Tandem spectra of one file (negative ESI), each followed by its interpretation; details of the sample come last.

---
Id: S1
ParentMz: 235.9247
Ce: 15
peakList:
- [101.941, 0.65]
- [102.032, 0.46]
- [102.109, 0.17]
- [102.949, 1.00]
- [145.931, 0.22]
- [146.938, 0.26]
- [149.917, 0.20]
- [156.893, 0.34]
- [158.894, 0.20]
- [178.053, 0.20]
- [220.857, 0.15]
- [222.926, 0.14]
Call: Likely inorganic or metal-containing ion. A better scan would help confirm this. (p = 0.78). RT 14.3 min.

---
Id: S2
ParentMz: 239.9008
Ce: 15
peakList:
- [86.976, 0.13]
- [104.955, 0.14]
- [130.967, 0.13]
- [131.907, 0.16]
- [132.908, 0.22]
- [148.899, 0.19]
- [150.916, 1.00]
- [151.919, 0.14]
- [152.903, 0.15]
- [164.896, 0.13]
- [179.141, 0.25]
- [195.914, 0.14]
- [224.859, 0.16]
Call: Likely inorganic or metal-containing ion. A better scan would help confirm this. (p = 0.78). RT 14.6 min.

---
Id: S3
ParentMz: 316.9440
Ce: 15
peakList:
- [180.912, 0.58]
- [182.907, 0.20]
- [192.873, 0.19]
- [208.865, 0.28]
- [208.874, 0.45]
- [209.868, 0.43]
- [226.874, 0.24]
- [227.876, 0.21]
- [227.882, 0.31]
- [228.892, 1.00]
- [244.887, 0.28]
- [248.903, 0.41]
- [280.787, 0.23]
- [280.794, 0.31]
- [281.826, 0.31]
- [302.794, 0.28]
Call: Likely inorganic or metal-containing ion. A better scan would help confirm this. (p = 0.76). RT 14.5 min.

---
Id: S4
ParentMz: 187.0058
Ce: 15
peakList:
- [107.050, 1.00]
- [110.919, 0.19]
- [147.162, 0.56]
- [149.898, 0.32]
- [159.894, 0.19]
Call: Best ion formula, uncertain: C7H7O4S-. Some main peaks are unassigned, so the spectrum may be mixed. RT 14.6 min.

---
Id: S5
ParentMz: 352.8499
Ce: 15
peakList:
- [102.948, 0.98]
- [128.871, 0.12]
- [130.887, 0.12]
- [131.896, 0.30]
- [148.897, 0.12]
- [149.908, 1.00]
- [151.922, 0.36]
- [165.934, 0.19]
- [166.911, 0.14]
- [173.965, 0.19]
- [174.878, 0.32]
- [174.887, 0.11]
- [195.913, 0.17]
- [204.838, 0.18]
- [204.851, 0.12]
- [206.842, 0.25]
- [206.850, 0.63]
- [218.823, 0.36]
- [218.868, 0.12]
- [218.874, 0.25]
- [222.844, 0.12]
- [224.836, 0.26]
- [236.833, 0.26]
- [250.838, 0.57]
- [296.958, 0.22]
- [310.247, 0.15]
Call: Likely inorganic or metal-containing ion. A better scan would help confirm this. (p = 0.77). RT 14.3 min.

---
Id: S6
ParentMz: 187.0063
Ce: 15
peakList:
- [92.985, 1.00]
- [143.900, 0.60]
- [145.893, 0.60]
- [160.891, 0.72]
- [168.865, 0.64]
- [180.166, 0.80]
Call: Best ion formula, uncertain: C7H7O4S-. A better scan would help confirm this. Some main peaks are unassigned, so the spectrum may be mixed. RT 14.7 min.

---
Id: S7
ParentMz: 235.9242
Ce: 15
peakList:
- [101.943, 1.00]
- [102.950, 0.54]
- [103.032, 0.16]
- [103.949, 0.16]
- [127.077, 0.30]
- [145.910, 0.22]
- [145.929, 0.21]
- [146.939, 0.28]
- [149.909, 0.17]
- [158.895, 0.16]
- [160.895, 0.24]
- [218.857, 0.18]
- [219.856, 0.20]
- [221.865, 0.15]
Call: Likely inorganic or metal-containing ion. (p = 0.80). RT 14.6 min.

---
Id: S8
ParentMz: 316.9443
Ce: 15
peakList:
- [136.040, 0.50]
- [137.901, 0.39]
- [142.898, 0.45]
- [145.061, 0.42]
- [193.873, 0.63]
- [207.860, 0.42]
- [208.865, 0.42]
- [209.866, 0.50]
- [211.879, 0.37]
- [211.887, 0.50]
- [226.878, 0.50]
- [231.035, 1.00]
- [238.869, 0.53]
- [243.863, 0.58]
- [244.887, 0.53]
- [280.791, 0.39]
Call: Likely inorganic or metal-containing ion. A better scan would help confirm this. (p = 0.78). RT 14.8 min.

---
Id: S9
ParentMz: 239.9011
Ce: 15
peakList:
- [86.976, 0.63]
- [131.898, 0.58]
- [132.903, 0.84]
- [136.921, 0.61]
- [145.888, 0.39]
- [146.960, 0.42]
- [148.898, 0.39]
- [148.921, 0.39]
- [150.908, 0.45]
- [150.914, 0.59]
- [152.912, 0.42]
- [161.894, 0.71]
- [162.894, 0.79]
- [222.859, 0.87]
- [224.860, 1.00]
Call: Likely inorganic or metal-containing ion. A better scan would help confirm this. (p = 0.78). RT 14.3 min.

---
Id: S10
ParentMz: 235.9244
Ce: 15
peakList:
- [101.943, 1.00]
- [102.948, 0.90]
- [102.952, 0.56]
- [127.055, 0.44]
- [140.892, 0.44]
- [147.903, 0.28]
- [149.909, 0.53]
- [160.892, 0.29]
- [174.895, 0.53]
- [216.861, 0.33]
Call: Likely inorganic or metal-containing ion. A better scan would help confirm this. (p = 0.78). RT 14.9 min.

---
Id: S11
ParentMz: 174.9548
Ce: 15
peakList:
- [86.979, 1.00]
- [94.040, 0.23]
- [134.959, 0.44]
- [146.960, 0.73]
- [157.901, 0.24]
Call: Likely inorganic or metal-containing ion. A better scan would help confirm this. (p = 0.78). RT 14.2 min.

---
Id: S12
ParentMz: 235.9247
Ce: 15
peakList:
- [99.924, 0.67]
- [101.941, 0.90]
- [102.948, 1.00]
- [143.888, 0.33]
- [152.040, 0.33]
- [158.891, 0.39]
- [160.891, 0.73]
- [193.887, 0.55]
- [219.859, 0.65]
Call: Likely inorganic or metal-containing ion. A better scan would help confirm this. (p = 0.78). RT 14.4 min.

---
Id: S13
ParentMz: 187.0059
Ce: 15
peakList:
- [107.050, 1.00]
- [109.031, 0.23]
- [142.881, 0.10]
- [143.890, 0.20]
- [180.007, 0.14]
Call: Ion C7H7O4S-, likely [M-H]- of C7H8O4S; structure open. (p = 0.83). RT 14.3 min.
Ranked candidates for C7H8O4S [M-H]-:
  p-Cresol sulfate, Cc1ccc(OS(=O)(=O)O)cc1, p=0.34
  o-cresol sulfate, Cc1ccccc1OS(=O)(=O)O, p=0.03
  something else, p=0.63
Peak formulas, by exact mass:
  109.031 = C6H5O2- (loss of CH2O2S)
  107.050 = C7H7O- (loss of SO3)

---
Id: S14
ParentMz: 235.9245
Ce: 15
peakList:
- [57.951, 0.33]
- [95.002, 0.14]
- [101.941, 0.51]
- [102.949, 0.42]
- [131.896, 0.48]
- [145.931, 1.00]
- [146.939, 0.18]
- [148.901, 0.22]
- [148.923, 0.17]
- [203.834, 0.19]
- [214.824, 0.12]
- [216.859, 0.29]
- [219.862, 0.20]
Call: Likely inorganic or metal-containing ion. A better scan would help confirm this. (p = 0.78). RT 14.0 min.

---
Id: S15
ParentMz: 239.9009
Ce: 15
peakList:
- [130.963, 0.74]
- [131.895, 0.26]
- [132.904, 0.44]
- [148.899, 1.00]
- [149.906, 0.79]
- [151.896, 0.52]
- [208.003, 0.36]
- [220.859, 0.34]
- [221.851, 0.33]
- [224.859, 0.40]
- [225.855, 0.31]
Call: Likely inorganic or metal-containing ion. A better scan would help confirm this. (p = 0.78). RT 14.2 min.

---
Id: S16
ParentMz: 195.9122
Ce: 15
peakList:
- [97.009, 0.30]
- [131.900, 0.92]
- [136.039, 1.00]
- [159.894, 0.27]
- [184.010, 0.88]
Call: Best ion formula, uncertain: C5HCl3NO-. Some main peaks are unassigned, so the spectrum may be mixed. RT 14.2 min.

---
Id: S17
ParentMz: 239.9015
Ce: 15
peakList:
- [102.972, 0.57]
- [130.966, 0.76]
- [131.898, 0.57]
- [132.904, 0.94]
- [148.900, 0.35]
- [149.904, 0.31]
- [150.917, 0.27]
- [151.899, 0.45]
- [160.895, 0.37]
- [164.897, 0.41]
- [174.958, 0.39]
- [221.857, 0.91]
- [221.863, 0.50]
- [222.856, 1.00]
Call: Likely inorganic or metal-containing ion. A better scan would help confirm this. (p = 0.78). RT 14.7 min.

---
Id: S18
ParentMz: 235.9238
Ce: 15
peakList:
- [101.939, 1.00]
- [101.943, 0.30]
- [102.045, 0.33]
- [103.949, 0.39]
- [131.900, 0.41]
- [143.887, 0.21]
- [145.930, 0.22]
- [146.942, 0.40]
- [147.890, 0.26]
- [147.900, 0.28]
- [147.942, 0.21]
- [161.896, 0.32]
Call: Likely inorganic or metal-containing ion. A better scan would help confirm this. (p = 0.78). RT 14.2 min.

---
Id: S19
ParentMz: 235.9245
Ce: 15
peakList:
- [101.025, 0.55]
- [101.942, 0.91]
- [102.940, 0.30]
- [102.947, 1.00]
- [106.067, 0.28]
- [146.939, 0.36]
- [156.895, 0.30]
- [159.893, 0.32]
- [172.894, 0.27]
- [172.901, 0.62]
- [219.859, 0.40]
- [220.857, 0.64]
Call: Likely inorganic or metal-containing ion. A better scan would help confirm this. (p = 0.78). RT 14.7 min.

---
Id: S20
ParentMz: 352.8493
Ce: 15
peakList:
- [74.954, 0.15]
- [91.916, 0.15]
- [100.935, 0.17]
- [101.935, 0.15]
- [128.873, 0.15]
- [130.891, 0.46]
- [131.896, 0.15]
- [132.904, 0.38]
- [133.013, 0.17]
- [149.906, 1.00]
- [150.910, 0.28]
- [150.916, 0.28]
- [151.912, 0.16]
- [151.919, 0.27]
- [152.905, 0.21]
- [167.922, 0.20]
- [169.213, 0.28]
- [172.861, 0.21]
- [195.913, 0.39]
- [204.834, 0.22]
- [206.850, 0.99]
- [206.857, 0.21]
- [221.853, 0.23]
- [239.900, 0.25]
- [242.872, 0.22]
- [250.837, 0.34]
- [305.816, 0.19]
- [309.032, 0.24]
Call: Likely inorganic or metal-containing ion. A better scan would help confirm this. (p = 0.78). RT 14.1 min.

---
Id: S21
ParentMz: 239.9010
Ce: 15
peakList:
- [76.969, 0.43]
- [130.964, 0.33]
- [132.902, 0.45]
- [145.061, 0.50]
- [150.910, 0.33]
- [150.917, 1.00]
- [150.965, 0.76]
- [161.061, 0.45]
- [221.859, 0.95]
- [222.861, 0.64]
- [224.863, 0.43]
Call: Likely inorganic or metal-containing ion. A better scan would help confirm this. (p = 0.78). RT 14.8 min.

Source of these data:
Mass spectrometer: Waters SYNAPT G2-S
